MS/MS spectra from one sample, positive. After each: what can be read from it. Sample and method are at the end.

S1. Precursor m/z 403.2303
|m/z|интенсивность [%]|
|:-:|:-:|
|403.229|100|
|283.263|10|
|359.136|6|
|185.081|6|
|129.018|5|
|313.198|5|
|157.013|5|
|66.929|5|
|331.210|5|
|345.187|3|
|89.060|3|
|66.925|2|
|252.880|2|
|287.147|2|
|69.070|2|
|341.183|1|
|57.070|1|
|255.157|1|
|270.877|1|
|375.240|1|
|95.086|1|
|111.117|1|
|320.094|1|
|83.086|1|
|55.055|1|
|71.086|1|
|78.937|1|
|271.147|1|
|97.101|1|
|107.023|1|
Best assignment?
Fragments with one fitting formula: 97.101 C7H13+, 95.086 C7H11+, 89.060 C4H9O2+, 83.086 C6H11+, 71.086 C5H11+, 69.070 C5H9+, 57.070 C4H9+. Commonly read as 89.060 (polyethylene glycol unit), though other structures fit. No confident formula. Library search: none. Observed at 20.7 min.

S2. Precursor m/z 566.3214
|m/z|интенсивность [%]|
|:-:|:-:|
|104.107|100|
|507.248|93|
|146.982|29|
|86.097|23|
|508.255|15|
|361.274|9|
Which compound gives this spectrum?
Likely the lipid LPC 20:4 (C28H50NO7P, [M+Na]+). Observed at 20.8 min.
Peak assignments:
- 86.097: C5H12N+
- 104.107: C5H14NO+
- 146.982: C2H5NaO4P+
- 361.274: C23H37O3+
- 507.248: C25H41NaO7P+ (loss of C3H9N)

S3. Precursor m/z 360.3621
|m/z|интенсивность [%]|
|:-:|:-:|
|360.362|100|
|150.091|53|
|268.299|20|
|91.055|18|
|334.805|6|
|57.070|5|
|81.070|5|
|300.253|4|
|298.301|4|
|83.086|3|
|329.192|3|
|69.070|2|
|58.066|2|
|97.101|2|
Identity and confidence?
Composition C25H46N+; not identified further. Observed at 20.8 min.

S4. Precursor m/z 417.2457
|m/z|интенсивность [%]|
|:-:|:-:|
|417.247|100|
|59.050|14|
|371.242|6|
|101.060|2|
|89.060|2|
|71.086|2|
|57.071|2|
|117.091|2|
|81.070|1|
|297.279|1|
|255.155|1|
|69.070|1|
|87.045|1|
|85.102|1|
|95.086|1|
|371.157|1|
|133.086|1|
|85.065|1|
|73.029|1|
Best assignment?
Precursor loses CH2O2 to 371.242. Fragments with one fitting formula: 133.086 C6H13O3+, 117.091 C6H13O2+, 101.060 C5H9O2+, 95.086 C7H11+, 89.060 C4H9O2+, 87.045 C4H7O2+, 85.102 C6H13+, 85.065 C5H9O+, 81.070 C6H9+, 73.029 C3H5O2+, 71.086 C5H11+, 69.070 C5H9+. No confident formula. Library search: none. Observed at 20.8 min.

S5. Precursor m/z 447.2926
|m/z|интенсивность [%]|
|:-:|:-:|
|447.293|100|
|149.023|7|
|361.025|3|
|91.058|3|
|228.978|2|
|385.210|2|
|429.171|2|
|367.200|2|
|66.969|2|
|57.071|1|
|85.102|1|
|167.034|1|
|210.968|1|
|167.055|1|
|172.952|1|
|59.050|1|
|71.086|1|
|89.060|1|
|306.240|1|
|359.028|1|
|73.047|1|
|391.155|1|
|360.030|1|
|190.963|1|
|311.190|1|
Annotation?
Composition C21H44NaO8+; not identified further. This ion alone may not settle the call. Observed at 20.9 min.

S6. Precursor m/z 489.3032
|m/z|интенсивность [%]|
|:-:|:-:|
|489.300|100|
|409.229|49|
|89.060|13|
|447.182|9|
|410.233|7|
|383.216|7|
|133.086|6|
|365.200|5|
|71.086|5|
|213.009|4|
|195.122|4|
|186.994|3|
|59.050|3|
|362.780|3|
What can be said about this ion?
Fragments with one fitting formula: 89.060 C4H9O2+, 71.086 C5H11+, 59.050 C3H7O+. Commonly read as 89.060 (polyethylene glycol unit), though other structures fit. No confident formula. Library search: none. Observed at 20.9 min.

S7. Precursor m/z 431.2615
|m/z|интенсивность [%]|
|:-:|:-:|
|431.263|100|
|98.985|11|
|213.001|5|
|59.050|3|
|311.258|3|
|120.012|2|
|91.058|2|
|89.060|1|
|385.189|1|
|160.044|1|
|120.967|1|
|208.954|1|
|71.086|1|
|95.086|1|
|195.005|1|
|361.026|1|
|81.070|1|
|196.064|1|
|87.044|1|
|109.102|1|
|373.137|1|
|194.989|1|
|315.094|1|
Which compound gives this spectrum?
C20H40NaO8+; most likely C20H40O8 as [M+Na]+. No structure assigned. Class: Carboxylic acids and derivatives. This ion alone may not settle the call. Observed at 21.0 min.
Peak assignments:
- 59.050: C3H7O+
- 71.086: C5H11+
- 81.070: C6H9+
- 87.044: C4H7O2+
- 89.060: C4H9O2+
- 95.086: C7H11+
- 109.102: C8H13+
- 311.258: C19H35O3+
- 431.263: C20H40NaO8+ (precursor)

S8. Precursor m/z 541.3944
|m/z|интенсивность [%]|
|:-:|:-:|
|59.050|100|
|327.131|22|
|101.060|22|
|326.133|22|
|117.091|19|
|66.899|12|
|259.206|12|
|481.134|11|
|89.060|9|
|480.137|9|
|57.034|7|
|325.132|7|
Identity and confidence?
[M+H]+ of C27H56O10; best candidate, uncertain: PPG (9), CC(O)COC(C)COC(C)COC(C)COC(C)COC(C)COC(C)COC(C)COC(C)CO. Class: Organooxygen compounds. Observed at 21.0 min.
Peak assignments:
- 57.034: C3H5O+
- 59.050: C3H7O+
- 89.060: C4H9O2+
- 101.060: C5H9O2+
- 117.091: C6H13O2+
- 259.206: C18H27O+
Possible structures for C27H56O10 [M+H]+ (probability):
- PPG (9), CC(O)COC(C)COC(C)COC(C)COC(C)COC(C)COC(C)COC(C)COC(C)CO, p=0.69
- something else, p=0.31

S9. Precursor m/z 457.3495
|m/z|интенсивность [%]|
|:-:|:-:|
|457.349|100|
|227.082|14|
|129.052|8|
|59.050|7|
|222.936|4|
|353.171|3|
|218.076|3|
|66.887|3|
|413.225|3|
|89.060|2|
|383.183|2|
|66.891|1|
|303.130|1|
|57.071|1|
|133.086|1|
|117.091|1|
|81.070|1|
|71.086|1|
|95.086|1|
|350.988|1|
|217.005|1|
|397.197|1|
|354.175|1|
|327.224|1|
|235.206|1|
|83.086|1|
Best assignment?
Fragments with one fitting formula: 117.091 C6H13O2+, 89.060 C4H9O2+, 81.070 C6H9+, 71.086 C5H11+. No confident formula. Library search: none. Observed at 21.0 min.

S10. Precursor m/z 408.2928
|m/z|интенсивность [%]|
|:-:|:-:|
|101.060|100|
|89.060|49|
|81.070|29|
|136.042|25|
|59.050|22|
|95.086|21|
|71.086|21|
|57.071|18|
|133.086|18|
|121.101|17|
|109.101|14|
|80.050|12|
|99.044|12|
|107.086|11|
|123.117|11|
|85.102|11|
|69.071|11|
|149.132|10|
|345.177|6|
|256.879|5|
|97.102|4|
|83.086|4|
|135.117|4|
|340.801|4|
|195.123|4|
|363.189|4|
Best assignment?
Fragments with one fitting formula: 149.132 C11H17+, 133.086 C6H13O3+, 123.117 C9H15+, 121.101 C9H13+, 109.101 C8H13+, 107.086 C8H11+, 101.060 C5H9O2+, 99.044 C5H7O2+, 95.086 C7H11+, 89.060 C4H9O2+, 85.102 C6H13+, 81.070 C6H9+, 80.050 C5H6N+, 71.086 C5H11+, 69.071 C5H9+. Commonly read as 133.086 (polyethylene glycol unit), 89.060 (polyethylene glycol unit), though other structures fit. No confident formula. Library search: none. Observed at 21.1 min.

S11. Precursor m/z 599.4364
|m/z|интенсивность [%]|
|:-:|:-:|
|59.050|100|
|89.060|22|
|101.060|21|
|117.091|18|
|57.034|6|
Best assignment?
[M+H]+ of C30H62O11; a weak lead is CC(O)COC(C)COC(C)COC(C)COC(C)COCC(C)OCC(C)OCC(C)OCC(C)OCC(C)O or something close to it. Class: Organooxygen compounds. Observed at 21.2 min.
Peak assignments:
- 57.034: C3H5O+
- 59.050: C3H7O+
- 89.060: C4H9O2+
- 101.060: C5H9O2+
- 117.091: C6H13O2+
Possible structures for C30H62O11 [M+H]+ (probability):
- PPG (10), CC(O)COC(C)COC(C)COC(C)COC(C)COC(C)COC(C)COC(C)COC(C)COC(C)CO, p=0.30
- CC(O)COC(C)COC(C)COC(C)COC(C)COCC(C)OCC(C)OCC(C)OCC(C)OCC(C)O, p=0.13
- something else, p=0.57

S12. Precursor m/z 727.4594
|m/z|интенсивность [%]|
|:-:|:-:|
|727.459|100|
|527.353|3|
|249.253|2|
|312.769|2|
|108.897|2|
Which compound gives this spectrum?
Tentative composition C37H68NaO12+. This ion alone may not settle the call. Observed at 21.2 min.

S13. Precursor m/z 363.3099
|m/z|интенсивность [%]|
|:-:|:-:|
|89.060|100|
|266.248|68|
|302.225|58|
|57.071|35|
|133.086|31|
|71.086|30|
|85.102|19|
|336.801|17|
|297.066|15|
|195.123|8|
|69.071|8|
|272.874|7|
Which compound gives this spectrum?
Likely 3,6,9,12-Tetraoxatetracosan-1-ol, CCCCCCCCCCCCOCCOCCOCCOCCO or a close isomer (C20H42O5, [M+H]+). Class: Organooxygen compounds. Observed at 21.2 min.
Peak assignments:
- 57.071: C4H9+
- 69.071: C5H9+
- 71.086: C5H11+
- 85.102: C6H13+
- 195.123: C8H19O5+
Possible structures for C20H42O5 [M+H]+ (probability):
- 3,6,9,12-Tetraoxatetracosan-1-ol, CCCCCCCCCCCCOCCOCCOCCOCCO, p=0.27
- something else, p=0.73

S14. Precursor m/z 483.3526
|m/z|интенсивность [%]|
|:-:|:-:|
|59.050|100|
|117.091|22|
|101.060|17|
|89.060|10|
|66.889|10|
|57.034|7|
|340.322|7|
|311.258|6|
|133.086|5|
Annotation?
[M+H]+ of C24H50O9; best candidate, uncertain: PPG (8), CC(O)COC(C)COC(C)COC(C)COC(C)COC(C)COC(C)COC(C)CO. Class: Organooxygen compounds. Observed at 21.3 min.
Peak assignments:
- 57.034: C3H5O+
- 59.050: C3H7O+
- 89.060: C4H9O2+
- 101.060: C5H9O2+
- 117.091: C6H13O2+
- 133.086: C6H13O3+
Possible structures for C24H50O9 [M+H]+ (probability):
- PPG (8), CC(O)COC(C)COC(C)COC(C)COC(C)COC(C)COC(C)COC(C)CO, p=0.57
- something else, p=0.43

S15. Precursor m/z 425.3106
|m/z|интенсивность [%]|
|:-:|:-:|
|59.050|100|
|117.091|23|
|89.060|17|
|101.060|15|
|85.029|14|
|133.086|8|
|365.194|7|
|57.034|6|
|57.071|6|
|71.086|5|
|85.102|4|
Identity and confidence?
[M+H]+ of C21H44O8; best candidate, uncertain: PPG (7), CC(O)COC(C)COC(C)COC(C)COC(C)COC(C)COC(C)CO. Class: Organooxygen compounds. Observed at 21.3 min.
Peak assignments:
- 57.034: C3H5O+
- 57.071: C4H9+
- 59.050: C3H7O+
- 71.086: C5H11+
- 85.029: C4H5O2+
- 85.102: C6H13+
- 89.060: C4H9O2+
- 101.060: C5H9O2+
- 117.091: C6H13O2+
- 133.086: C6H13O3+
Possible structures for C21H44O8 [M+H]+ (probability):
- PPG (7), CC(O)COC(C)COC(C)COC(C)COC(C)COC(C)COC(C)CO, p=0.69
- something else, p=0.31

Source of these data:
Organism or sample type: Bathymodiolus brooksi
Mass spectrometer: Q Exactive
Preparation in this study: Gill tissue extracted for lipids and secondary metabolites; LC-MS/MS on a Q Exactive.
Material: gill tissue
Study: Bathymodiolus comp
Repository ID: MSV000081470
